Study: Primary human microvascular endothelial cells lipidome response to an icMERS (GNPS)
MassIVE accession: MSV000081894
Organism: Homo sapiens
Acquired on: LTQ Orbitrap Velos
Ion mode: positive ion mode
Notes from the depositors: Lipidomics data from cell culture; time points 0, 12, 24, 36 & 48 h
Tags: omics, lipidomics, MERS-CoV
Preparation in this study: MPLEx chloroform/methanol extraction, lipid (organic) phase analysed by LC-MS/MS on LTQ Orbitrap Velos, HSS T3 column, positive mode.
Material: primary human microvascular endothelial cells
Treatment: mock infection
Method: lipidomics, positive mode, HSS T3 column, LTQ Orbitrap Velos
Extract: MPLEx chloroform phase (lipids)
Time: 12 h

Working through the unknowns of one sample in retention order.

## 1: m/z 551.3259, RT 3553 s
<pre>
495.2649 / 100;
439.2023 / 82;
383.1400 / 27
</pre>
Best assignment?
[M+H]+ of C34H47O4P; best candidate, uncertain: bis(2,4-ditert-butylphenyl) phenyl phosphate, CC(C)(C)c1ccc(OP(=O)(Oc2ccccc2)Oc2ccc(C(C)(C)C)cc2C(C)(C)C)c(C(C)(C)C)c1. Likely class: Organic phosphoric acids and derivatives. Estimated probability 0.55.
Structure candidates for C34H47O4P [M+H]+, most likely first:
55% bis(2,4-ditert-butylphenyl) phenyl phosphate, CC(C)(C)c1ccc(OP(=O)(Oc2ccccc2)Oc2ccc(C(C)(C)C)cc2C(C)(C)C)c(C(C)(C)C)c1
45% not listed
Annotated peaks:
383.1400 C22H24O4P+
439.2023 C26H32O4P+
495.2649 C30H40O4P+

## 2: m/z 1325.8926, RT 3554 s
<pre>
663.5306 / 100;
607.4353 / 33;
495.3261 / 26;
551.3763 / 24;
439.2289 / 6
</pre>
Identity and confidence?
The ion is C84H127O8P2+. Another ion of the same compound would help confirm this. Much of the strong signal is not assigned to this ion.

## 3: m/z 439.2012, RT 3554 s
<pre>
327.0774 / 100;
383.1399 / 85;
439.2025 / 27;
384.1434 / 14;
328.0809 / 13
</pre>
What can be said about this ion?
C26H32O4P+; most likely C26H31O4P as [M+H]+. No structure assigned. Estimated probability 0.78.
Structure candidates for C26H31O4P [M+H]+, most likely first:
30% bis(4-tert-butylphenyl) phenyl phosphate, CC(C)(C)c1ccc(OP(=O)(Oc2ccccc2)Oc2ccc(C(C)(C)C)cc2)cc1
12% bis(2-tert-butylphenyl) phenyl phosphate, CC(C)(C)c1ccccc1OP(=O)(Oc1ccccc1)Oc1ccccc1C(C)(C)C
3% (2,4-ditert-butylphenyl) diphenyl phosphate, CC(C)(C)c1ccc(OP(=O)(Oc2ccccc2)Oc2ccccc2)c(C(C)(C)C)c1
55% not listed
Annotated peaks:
327.0774 C18H16O4P+
383.1399 C22H24O4P+
439.2025 C26H32O4P+ (precursor)

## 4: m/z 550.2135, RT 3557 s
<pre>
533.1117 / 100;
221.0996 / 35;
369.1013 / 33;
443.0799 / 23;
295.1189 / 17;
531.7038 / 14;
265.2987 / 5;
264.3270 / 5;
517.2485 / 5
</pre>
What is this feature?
Likely siloxane background ion. This scan alone may not settle the call. Estimated probability 0.90.

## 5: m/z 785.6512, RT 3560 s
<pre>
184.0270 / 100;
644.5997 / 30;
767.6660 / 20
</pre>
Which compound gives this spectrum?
Likely the lipid SM 40:2;O2 (C45H89N2O6P, [M+H]+). Estimated probability 0.77.

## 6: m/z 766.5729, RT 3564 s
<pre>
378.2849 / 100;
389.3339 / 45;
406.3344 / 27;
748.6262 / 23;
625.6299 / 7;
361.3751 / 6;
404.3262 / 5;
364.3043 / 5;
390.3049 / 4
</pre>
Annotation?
Best ion formula, uncertain: C44H81NO7P+.

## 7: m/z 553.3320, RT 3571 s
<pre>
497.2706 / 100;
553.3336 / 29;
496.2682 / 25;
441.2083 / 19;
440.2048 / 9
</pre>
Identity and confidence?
Losses from the precursor: C4H8 to 497.2706. Formula candidates: C28H50NaO9+, score 0.09; C30H49O9+, score 0.09.

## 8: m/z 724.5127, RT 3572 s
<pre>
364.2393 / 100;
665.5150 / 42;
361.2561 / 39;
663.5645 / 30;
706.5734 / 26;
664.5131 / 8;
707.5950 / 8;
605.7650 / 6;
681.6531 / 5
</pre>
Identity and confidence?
Formula candidates: C44H70NO7+, score 0.34.

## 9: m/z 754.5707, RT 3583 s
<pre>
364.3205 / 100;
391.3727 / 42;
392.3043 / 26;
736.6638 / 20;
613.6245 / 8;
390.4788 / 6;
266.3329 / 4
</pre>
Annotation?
The ion is C43H81NO7P+. Likely class: Glycerophospholipids. This scan alone may not settle the call. Estimated probability 0.98.
Annotated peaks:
364.3205 C23H42NO2+

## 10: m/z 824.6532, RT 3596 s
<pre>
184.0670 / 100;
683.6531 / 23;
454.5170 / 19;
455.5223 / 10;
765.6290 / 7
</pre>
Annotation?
Best ion formula, uncertain: C48H91NO7P+. This scan alone may not settle the call. Much of the strong signal is not assigned to this ion.

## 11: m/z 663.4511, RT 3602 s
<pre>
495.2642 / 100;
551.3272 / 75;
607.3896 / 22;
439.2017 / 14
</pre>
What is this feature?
Likely Tris(2,4-di-tert-butylphenyl)phosphate, CC(C)(C)c1ccc(OP(=O)(Oc2ccc(C(C)(C)C)cc2C(C)(C)C)Oc2ccc(C(C)(C)C)cc2C(C)(C)C)c(C(C)(C)C)c1 or a close isomer (C42H63O4P, [M+H]+). Likely class: Organic phosphoric acids and derivatives. Estimated probability 0.75.
Structure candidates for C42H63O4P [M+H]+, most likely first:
40% Tris(2,4-di-tert-butylphenyl)phosphate, CC(C)(C)c1ccc(OP(=O)(Oc2ccc(C(C)(C)C)cc2C(C)(C)C)Oc2ccc(C(C)(C)C)cc2C(C)(C)C)c(C(C)(C)C)c1
4% tris(3,5-ditert-butylphenyl) phosphate, CC(C)(C)c1cc(OP(=O)(Oc2cc(C(C)(C)C)cc(C(C)(C)C)c2)Oc2cc(C(C)(C)C)cc(C(C)(C)C)c2)cc(C(C)(C)C)c1
56% not listed
Annotated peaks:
439.2017 C26H32O4P+
495.2642 C30H40O4P+
551.3272 C34H48O4P+
607.3896 C38H56O4P+

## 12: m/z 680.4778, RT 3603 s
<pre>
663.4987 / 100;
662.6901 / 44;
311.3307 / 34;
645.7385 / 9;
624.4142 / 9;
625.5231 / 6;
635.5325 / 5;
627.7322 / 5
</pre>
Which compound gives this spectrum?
The ion is C42H67NO4P+. Another ion of the same compound would help confirm this. Much of the strong signal is not assigned to this ion.

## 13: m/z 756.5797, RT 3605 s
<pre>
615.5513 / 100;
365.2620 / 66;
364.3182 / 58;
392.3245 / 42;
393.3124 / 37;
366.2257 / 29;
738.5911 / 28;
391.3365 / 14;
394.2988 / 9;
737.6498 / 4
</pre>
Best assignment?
Best ion formula, uncertain: C43H81NO7P+. The selected precursor is its M+2 isotope peak.

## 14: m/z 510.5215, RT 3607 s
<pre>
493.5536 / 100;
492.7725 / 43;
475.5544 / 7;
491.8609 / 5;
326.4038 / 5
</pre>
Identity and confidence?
Likely inorganic or metal-containing ion. Estimated probability 0.80.

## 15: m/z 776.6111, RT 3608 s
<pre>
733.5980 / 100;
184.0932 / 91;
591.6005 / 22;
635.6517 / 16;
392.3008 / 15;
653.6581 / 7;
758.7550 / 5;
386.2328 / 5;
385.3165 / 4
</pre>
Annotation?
Best ion formula, uncertain: C43H87NO8P+. This scan alone may not settle the call.

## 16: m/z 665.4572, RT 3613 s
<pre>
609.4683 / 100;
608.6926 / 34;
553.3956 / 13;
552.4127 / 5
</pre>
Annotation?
The ion is C42H64O4P+. The selected precursor is its M+2 isotope peak.
